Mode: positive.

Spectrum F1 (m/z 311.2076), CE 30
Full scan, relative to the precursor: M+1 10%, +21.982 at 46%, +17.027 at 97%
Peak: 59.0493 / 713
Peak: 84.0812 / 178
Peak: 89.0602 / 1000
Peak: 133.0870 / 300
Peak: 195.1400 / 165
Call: Small ions: 89.0602 C4H9O2+, 84.0812 C5H10N+, 59.0493 C3H7O+. Often a marker: 89.0602 (polyethylene glycol unit), 84.0812 (lysine or pipecolate immonium); isomers are possible. It comes off at 3.9 min.

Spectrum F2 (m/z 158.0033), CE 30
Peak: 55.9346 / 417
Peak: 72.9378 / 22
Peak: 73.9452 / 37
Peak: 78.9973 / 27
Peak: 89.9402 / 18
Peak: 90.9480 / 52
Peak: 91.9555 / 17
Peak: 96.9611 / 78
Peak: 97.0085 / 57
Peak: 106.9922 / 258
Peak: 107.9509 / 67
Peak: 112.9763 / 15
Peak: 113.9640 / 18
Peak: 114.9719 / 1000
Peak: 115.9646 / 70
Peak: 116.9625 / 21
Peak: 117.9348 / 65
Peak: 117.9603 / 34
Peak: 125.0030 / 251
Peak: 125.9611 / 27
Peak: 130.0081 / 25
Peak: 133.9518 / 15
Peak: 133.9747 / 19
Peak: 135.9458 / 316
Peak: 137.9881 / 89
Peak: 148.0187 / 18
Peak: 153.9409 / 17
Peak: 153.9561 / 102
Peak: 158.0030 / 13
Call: Likely inorganic or metal-containing ion. It comes off at 3.9 min.

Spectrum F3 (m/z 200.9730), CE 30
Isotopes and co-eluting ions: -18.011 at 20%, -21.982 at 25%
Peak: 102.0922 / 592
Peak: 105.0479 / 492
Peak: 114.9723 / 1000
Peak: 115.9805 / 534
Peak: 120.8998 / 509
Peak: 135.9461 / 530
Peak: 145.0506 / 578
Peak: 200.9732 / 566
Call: Likely inorganic or metal-containing ion. A better scan would help confirm this. It comes off at 3.9 min.

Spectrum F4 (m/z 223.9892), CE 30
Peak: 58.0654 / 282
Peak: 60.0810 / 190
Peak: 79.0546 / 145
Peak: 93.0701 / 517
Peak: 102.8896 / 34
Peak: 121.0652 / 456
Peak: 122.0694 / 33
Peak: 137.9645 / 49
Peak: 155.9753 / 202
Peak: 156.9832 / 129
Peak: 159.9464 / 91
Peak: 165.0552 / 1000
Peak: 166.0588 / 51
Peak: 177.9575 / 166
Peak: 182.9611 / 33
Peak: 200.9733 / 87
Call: No confident match or formula. The spectrum may be mixed. It comes off at 3.9 min.

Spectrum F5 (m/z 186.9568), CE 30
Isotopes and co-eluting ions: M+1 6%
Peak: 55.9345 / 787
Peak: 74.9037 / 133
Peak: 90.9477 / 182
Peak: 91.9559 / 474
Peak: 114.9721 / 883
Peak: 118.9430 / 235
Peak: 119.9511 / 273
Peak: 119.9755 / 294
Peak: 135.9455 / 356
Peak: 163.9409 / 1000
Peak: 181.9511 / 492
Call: Likely inorganic or metal-containing ion. It comes off at 3.9 min.

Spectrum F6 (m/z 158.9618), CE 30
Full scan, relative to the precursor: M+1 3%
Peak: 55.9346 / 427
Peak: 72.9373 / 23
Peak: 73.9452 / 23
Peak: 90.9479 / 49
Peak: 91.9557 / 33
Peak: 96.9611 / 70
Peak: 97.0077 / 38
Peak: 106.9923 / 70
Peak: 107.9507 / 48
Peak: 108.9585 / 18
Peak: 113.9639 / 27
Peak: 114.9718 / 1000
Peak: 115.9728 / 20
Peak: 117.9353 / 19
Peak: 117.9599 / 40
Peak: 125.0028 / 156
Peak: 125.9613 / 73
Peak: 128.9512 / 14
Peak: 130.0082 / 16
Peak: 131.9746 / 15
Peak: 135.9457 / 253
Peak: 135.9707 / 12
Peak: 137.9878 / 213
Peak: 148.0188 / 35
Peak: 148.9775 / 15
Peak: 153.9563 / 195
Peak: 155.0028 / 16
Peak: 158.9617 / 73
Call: Likely inorganic or metal-containing ion. It comes off at 3.9 min.

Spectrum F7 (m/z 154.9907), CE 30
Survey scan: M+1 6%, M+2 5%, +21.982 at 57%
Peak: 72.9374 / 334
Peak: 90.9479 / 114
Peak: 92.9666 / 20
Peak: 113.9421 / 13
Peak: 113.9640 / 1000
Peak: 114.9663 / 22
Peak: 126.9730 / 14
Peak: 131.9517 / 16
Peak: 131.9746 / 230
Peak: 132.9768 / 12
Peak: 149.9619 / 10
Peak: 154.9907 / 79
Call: Likely inorganic or metal-containing ion. It comes off at 3.9 min.

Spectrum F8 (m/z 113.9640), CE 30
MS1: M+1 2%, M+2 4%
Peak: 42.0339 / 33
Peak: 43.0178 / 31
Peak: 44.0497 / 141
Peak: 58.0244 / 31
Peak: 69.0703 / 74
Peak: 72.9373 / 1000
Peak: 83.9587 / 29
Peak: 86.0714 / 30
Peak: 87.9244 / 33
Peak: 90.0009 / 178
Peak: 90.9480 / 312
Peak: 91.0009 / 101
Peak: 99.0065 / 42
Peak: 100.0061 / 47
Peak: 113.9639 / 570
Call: Probably not a sample metabolite as such: iron adduct ion, FeC2H4NO+. It comes off at 3.9 min.

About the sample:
Acquired on: Thermo Orbitrap Exploris 120
Material: sterilized milk culture
Method: positive ion mode
Group: thermophile
Strain: isolate FR1
Treatment: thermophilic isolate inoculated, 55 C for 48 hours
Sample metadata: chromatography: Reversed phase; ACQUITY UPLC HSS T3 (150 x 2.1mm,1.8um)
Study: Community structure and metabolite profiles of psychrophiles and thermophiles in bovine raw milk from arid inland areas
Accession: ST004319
